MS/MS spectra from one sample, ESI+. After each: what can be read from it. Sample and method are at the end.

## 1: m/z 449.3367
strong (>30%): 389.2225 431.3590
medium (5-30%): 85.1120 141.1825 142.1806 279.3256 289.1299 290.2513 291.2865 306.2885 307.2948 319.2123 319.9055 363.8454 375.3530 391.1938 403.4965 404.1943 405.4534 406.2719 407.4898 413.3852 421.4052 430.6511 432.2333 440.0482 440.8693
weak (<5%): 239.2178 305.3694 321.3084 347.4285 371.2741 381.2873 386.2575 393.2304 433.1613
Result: Tentative composition C26H45N2O4+. A better scan would help confirm this. Some main peaks are unassigned, so the spectrum may be mixed. It comes off at 11.0 min.

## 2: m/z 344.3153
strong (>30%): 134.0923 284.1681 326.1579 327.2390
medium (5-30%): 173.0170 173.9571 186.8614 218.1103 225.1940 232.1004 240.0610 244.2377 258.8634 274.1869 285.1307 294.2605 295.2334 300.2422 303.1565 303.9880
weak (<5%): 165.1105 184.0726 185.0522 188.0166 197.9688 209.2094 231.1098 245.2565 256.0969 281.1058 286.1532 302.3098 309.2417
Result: Tentative composition C20H42NO3+. Some main peaks are unassigned, so the spectrum may be mixed. It comes off at 11.0 min.

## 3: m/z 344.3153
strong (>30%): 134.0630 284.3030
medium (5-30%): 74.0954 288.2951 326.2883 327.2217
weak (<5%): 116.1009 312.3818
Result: Tentative composition C20H42NO3+. It comes off at 11.2 min.

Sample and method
Organism: Homo sapiens
Method: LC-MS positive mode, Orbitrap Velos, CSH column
Extract: modified Folch chloroform/methanol
Material: plasma
Study: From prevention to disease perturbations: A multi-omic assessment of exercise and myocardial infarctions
